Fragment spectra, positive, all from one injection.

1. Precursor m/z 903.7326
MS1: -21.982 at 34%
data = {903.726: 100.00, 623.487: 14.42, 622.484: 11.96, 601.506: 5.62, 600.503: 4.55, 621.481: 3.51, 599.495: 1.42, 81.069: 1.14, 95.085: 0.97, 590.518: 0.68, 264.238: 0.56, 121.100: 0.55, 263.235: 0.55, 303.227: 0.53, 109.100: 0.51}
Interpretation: Composition C57H98NaO6+; not identified further. What was isolated is the M+2 isotope of that ion. tR 861 s. Energy setting: 27.

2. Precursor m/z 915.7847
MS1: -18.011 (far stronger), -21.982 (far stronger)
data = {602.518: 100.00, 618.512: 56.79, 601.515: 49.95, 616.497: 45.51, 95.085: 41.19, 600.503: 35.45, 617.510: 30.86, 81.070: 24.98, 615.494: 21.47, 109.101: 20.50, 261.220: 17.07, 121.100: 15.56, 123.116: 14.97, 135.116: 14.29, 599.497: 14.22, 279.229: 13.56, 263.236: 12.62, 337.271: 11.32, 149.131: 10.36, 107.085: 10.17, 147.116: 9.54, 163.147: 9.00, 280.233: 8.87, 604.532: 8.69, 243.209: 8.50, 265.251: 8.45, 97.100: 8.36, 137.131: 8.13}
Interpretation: Composition C57H104NO7+; not identified further. Class: Glycerolipids. What was isolated is the M+1 isotope of that ion. tR 861 s. Energy setting: 27.

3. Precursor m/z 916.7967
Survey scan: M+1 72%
data = {617.510: (100.00, "C39H69O5+"), 603.531: (94.19, "C39H71O4+"), 601.515: (74.51, "C39H69O4+"), 619.525: (35.23, "C39H71O5+"), 95.085: (24.88, "C7H11+"), 599.500: (24.80, "C39H67O4+"), 279.230: (20.45, "C18H31O2+"), 109.101: (20.10, "C8H13+"), 81.069: (19.76, "C6H9+"), 615.494: (18.47, "C39H67O5+"), 261.220: (17.00, "C18H29O+"), 265.251: (17.00, "C18H33O+"), 121.100: (16.02, "C9H13+"), 135.116: (15.50, "C10H15+"), 339.287: (15.49, "C21H39O3+"), 263.235: (12.57, "C18H31O+"), 149.132: (11.70, "C11H17+"), 97.101: (11.49, "C7H13+"), 493.386: (11.23, "C30H53O5+"), 123.116: (11.08, "C9H15+"), 147.116: (9.97, "C11H15+"), 83.085: (9.96, "C6H11+"), 337.271: (9.70, "C21H37O3+"), 243.209: (8.93, "C18H27+"), 163.147: (8.65, "C12H19+"), 93.069: (8.29, "C7H9+"), 107.085: (8.15, "C8H11+"), 491.370: (7.81, "C30H51O5+")}
Interpretation: Tentative composition C57H106NO7+. tR 862 s. Energy setting: 27.

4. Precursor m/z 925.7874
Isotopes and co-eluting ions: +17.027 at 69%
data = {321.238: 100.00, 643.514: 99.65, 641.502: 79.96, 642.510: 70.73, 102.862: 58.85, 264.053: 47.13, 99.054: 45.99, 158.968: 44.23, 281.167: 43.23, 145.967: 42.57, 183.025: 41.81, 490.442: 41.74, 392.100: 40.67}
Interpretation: Tentative composition C57H106NaO7+. Another ion of the same compound would help confirm this. tR 863 s. Energy setting: 27.

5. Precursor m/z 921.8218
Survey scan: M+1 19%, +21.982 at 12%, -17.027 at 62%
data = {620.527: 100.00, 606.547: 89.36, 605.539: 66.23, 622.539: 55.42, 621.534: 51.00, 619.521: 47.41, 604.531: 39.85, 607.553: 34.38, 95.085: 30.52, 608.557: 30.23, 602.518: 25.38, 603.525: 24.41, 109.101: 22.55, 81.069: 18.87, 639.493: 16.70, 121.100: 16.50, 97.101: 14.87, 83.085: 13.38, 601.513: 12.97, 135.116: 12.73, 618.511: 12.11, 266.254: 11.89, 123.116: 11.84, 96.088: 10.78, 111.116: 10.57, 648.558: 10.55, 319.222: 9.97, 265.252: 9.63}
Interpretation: Composition C56H109N2O7+; not identified further. Another ion of the same compound would help confirm this. tR 864 s. Energy setting: 27.

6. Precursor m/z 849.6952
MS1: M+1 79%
data = {849.688: (100.00, "precursor"), 569.450: (16.72, "C35H62NaO4+"), 621.481: (9.83, "C39H66NaO4+"), 547.468: 8.71, 599.498: 3.79, 95.085: (1.34, "C7H11+"), 81.069: (1.30, "C6H9+"), 550.478: 1.15, 597.483: 1.12, 551.481: (1.08, "C38H63O2+"), 567.433: (1.07, "C35H60NaO4+"), 549.475: 1.04, 575.500: 1.01, 593.450: (0.97, "C37H62NaO4+"), 303.227: (0.93, "C18H32NaO2+"), 571.466: (0.82, "C35H64NaO4+"), 123.116: (0.78, "C9H15+"), 623.496: (0.68, "C39H68NaO4+"), 109.100: 0.64, 263.235: 0.63, 552.481: 0.63, 137.131: 0.58, 407.031: 0.58, 602.506: 0.56, 259.317: 0.53, 406.999: 0.50}
Interpretation: Tentative composition C53H94NaO6+. tR 866 s. Energy setting: 27.

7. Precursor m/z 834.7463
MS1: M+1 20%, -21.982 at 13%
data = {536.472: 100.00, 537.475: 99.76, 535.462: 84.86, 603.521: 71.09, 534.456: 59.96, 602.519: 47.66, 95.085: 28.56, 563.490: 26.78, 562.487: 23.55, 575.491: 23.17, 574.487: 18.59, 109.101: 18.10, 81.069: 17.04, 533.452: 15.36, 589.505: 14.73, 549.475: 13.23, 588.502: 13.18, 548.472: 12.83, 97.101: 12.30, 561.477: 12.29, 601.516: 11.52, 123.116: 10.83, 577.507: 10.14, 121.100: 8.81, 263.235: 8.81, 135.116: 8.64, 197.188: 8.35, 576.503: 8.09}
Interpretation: Tentative composition C52H98NO6+. What was isolated is the M+2 isotope of that ion. tR 866 s. Energy setting: 27.

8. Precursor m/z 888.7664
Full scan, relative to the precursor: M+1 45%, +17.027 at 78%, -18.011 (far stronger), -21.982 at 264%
data = {601.515: (100.00, "C39H69O4+"), 603.530: (66.21, "C39H71O4+"), 575.499: (35.60, "C37H67O4+"), 615.492: (15.71, "C39H67O5+"), 591.494: (15.27, "C37H67O5+"), 95.085: (11.77, "C7H11+"), 109.100: (10.61, "C8H13+"), 81.069: (8.50, "C6H9+"), 339.288: (8.33, "C21H39O3+"), 577.515: (8.22, "C37H69O4+"), 590.511: (7.96, "C37H68NO4+"), 121.100: (7.40, "C9H13+"), 265.251: (7.18, "C18H33O+"), 135.116: (7.09, "C10H15+"), 341.302: (5.31, "C21H41O3+"), 149.131: (5.10, "C11H17+"), 263.235: (4.97, "C18H31O+"), 261.219: (4.03, "C18H29O+"), 337.272: (4.02, "C21H37O3+"), 573.483: 3.99, 589.511: 3.94, 123.116: 3.89, 602.511: 3.80, 97.100: 3.69, 161.131: 3.64, 83.085: 3.56, 279.230: 3.50, 600.502: 3.40}
Interpretation: Tentative composition C55H102NO7+. tR 866 s. Energy setting: 27.

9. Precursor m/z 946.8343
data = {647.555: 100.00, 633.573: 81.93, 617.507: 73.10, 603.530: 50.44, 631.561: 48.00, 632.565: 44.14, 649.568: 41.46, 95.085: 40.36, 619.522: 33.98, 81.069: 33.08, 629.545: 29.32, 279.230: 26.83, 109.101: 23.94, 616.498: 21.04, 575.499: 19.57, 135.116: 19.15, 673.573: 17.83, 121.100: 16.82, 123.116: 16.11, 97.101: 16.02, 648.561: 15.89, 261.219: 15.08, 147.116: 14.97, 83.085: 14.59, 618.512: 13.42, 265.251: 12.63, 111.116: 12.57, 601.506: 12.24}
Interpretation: Tentative composition C59H110NO7+. tR 866 s. Energy setting: 27.

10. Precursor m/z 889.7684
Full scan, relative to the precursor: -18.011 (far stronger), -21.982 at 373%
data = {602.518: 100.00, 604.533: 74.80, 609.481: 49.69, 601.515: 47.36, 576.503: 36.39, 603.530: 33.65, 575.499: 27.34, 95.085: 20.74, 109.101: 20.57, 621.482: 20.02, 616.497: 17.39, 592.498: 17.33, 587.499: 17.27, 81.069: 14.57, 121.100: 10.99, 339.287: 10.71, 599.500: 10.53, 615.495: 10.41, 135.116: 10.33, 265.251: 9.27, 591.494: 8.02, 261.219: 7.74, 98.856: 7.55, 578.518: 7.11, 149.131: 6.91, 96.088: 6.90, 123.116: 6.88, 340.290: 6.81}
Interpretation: Composition C55H102NO7+; not identified further. What was isolated is the M+1 isotope of that ion. tR 867 s. Energy setting: 27.

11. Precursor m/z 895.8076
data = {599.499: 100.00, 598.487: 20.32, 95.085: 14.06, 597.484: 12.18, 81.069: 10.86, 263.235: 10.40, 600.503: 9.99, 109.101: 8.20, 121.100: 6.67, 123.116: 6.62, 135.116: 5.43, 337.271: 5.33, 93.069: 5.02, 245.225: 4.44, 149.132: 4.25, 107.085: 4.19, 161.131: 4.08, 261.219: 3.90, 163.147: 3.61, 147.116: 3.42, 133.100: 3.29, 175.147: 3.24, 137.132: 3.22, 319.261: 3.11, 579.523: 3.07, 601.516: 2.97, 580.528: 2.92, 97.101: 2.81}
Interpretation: Tentative composition C54H107N2O7+. Another ion of the same compound would help confirm this. The spectrum may be mixed. tR 867 s. Energy setting: 27.

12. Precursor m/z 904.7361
data = {904.729: (100.00, "precursor"), 591.531: 29.22, 617.510: 19.93, 589.515: 15.86, 623.487: 13.61, 605.508: 12.46, 95.085: (8.81, "C7H11+"), 622.486: 7.93, 624.489: 7.81, 601.508: 7.51, 279.230: (7.21, "C18H31O2+"), 599.498: 6.59, 81.069: (6.11, "C6H9+"), 121.100: (5.83, "C9H13+"), 109.101: (5.54, "C8H13+"), 97.101: (5.43, "C7H13+"), 602.509: 5.21, 607.525: 4.85, 261.219: (4.65, "C18H29O+"), 135.116: (4.59, "C10H15+"), 123.116: (4.22, "C9H15+"), 603.529: 3.51, 83.085: (3.28, "C6H11+"), 148.844: 3.23, 339.286: 3.10, 149.131: (3.00, "C11H17+"), 265.251: (3.00, "C18H33O+"), 587.500: 2.99}
Interpretation: Tentative composition C56H99NNaO6+. Another ion of the same compound would help confirm this. The spectrum may be mixed. tR 867 s. Energy setting: 27.

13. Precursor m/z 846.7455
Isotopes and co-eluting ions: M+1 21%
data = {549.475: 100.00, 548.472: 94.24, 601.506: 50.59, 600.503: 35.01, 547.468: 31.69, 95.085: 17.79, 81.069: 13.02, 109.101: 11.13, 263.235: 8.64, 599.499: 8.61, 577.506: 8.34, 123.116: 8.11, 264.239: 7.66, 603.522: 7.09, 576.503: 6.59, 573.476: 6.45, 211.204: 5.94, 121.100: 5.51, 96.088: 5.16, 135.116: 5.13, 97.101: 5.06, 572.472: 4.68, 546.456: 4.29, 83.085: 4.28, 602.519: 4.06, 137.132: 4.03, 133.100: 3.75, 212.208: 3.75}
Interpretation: Composition C53H98NO6+; not identified further. What was isolated is the M+2 isotope of that ion. tR 867 s. Energy setting: 27.

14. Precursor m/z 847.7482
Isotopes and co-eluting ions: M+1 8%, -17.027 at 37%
data = {549.475: 100.00, 550.478: (71.68, "C34H64NO4+"), 548.471: 56.74, 602.510: (41.11, "C38H68NO4+"), 601.506: 41.04, 600.502: 19.58, 95.085: (18.09, "C7H11+"), 547.467: 15.81, 81.069: (12.61, "C6H9+"), 109.101: (10.56, "C8H13+"), 123.116: (8.50, "C9H15+"), 264.238: 7.17, 577.506: 6.78, 96.088: 6.71, 576.501: 6.12, 263.235: (5.98, "C18H31O+"), 121.100: (5.78, "C9H13+"), 604.524: (5.59, "C38H70NO4+"), 574.479: (5.48, "C36H64NO4+"), 578.509: (5.45, "C36H68NO4+"), 573.474: 5.40, 135.116: (4.79, "C10H15+"), 110.104: 4.71, 603.522: 4.69, 137.132: (4.34, "C10H17+"), 82.073: 4.21, 97.101: (4.08, "C7H13+"), 830.717: 3.81}
Interpretation: Composition C52H99N2O6+; not identified further. Another ion of the same compound would help confirm this. tR 868 s. Energy setting: 27.

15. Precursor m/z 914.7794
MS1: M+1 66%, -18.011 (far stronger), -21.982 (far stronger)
data = {601.515: (100.00, "C39H69O4+"), 617.510: (58.11, "C39H69O5+"), 615.495: (46.68, "C39H67O5+"), 599.500: (39.40, "C39H67O4+"), 95.085: (21.91, "C7H11+"), 81.069: (19.90, "C6H9+"), 109.100: (16.08, "C8H13+"), 279.230: (15.81, "C18H31O2+"), 261.219: (15.09, "C18H29O+"), 121.100: (13.82, "C9H13+"), 337.272: (13.13, "C21H37O3+"), 135.116: (12.94, "C10H15+"), 265.251: (10.94, "C18H33O+"), 123.116: (10.83, "C9H15+"), 603.529: (9.06, "C39H71O4+"), 339.287: (7.81, "C21H39O3+"), 107.085: (7.34, "C8H11+"), 137.132: (6.19, "C10H17+"), 245.225: (6.12, "C18H29+"), 163.147: (6.02, "C12H19+"), 263.234: 5.98, 97.100: (5.78, "C7H13+"), 629.550: 5.65, 93.069: (5.61, "C7H9+"), 277.214: (5.60, "C18H29O2+"), 147.115: (5.57, "C11H15+"), 561.568: 4.92, 491.369: (4.81, "C30H51O5+")}
Interpretation: Tentative composition C57H104NO7+. tR 868 s. Energy setting: 27.

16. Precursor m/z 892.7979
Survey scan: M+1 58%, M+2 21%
data = {577.515: (100.00, "C37H69O4+"), 619.525: (54.64, "C39H71O5+"), 593.510: (34.11, "C37H69O5+"), 601.515: 30.40, 579.530: (27.56, "C37H71O4+"), 575.500: (25.90, "C37H67O4+"), 95.085: (19.80, "C7H11+"), 591.494: (15.37, "C37H67O5+"), 109.101: (14.92, "C8H13+"), 81.069: (13.04, "C6H9+"), 313.272: (12.60, "C19H37O3+"), 493.385: (10.61, "C30H53O5+"), 97.101: (10.49, "C7H13+"), 83.085: (9.94, "C6H11+"), 477.391: (9.58, "C30H53O4+"), 339.287: (9.54, "C21H39O3+"), 467.370: (9.53, "C28H51O5+"), 263.235: (9.49, "C18H31O+"), 123.116: (9.29, "C9H15+"), 265.251: (9.00, "C18H33O+"), 451.375: (8.54, "C28H51O4+"), 245.225: (7.96, "C18H29+"), 121.100: (7.71, "C9H13+"), 239.235: (6.88, "C16H31O+"), 279.230: (6.75, "C18H31O2+"), 261.220: (6.69, "C18H29O+"), 135.116: (6.31, "C10H15+"), 337.271: (5.92, "C21H37O3+")}
Interpretation: Ion C55H106NO7+, likely [M+NH4]+ of C55H102O7; structure open. Class: Glycerolipids. tR 869 s. Energy setting: 27.

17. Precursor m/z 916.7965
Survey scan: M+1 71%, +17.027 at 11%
data = {603.530: (100.00, "C39H71O4+"), 617.510: (98.05, "C39H69O5+"), 601.515: (65.97, "C39H69O4+"), 619.525: (33.84, "C39H71O5+"), 95.085: (26.03, "C7H11+"), 615.494: (21.90, "C39H67O5+"), 599.499: (21.89, "C39H67O4+"), 109.101: (20.30, "C8H13+"), 279.230: (20.15, "C18H31O2+"), 265.251: (19.82, "C18H33O+"), 81.069: (19.59, "C6H9+"), 261.219: (19.01, "C18H29O+"), 135.116: (16.65, "C10H15+"), 121.100: (15.75, "C9H13+"), 339.287: (15.56, "C21H39O3+"), 149.131: (11.07, "C11H17+"), 337.271: (10.55, "C21H37O3+"), 123.116: (10.31, "C9H15+"), 97.101: (10.24, "C7H13+"), 263.235: (9.39, "C18H31O+"), 243.209: (9.25, "C18H27+"), 83.085: (9.05, "C6H11+"), 493.386: (9.03, "C30H53O5+"), 147.116: (8.98, "C11H15+"), 107.085: (8.33, "C8H11+"), 163.147: (7.68, "C12H19+"), 93.069: (7.32, "C7H9+"), 491.370: (6.91, "C30H51O5+")}
Interpretation: Tentative composition C57H106NO7+. tR 869 s. Energy setting: 27.

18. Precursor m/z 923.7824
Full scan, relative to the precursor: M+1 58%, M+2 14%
data = {641.507: 100.00, 639.491: 78.14, 626.518: 68.13, 321.238: 61.42, 319.222: 60.72, 95.085: (56.99, "C7H11+"), 606.547: (53.16, "C41H70N2O+•"), 607.552: (52.57, "C41H71N2O+"), 608.558: (47.82, "C38H74NO4+"), 625.515: (47.19, "C41H69O4+"), 600.503: 46.59, 81.069: (39.88, "C6H9+"), 602.517: 39.63, 605.542: (32.96, "C34H73N2O6+"), 109.100: (32.36, "C8H13+"), 604.529: (32.26, "C41H68N2O+•"), 121.100: (26.35, "C9H13+"), 621.533: (26.35, "C41H69N2O2+"), 622.537: (25.91, "C38H72NO5+"), 627.529: (25.76, "C41H71O4+"), 628.531: 23.47, 135.116: (22.36, "C10H15+"), 601.514: (22.14, "C39H69O4+"), 599.498: 21.64, 107.085: (21.56, "C8H11+"), 603.526: (21.50, "C34H71N2O6+"), 576.502: 20.33, 643.524: (19.99, "C41H71O5+")}
Interpretation: Tentative composition C58H103N2O6+. Another ion of the same compound would help confirm this. tR 869 s. Energy setting: 27.

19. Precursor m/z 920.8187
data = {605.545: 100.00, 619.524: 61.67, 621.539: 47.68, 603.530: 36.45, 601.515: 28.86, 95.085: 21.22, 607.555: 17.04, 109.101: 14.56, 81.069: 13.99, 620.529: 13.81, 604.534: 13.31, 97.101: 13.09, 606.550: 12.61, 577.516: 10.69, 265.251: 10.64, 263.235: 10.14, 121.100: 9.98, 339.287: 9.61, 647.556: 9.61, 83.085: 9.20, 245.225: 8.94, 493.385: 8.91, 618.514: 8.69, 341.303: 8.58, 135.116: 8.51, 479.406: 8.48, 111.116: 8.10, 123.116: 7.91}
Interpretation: Tentative composition C57H108NO7+. tR 869 s. Energy setting: 27.

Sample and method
Sample origin: Helicoverpa armigera
MS platform: Thermo Fusion Tribrid Orbitrap
Study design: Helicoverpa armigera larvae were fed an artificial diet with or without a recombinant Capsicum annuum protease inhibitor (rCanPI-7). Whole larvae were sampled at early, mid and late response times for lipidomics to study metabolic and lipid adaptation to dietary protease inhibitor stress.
Method: positive mode
Time: early response (0.5-6 h)
Medium: artificial diet
Material: whole larvae
Treatment: artificial diet (control)
Dataset: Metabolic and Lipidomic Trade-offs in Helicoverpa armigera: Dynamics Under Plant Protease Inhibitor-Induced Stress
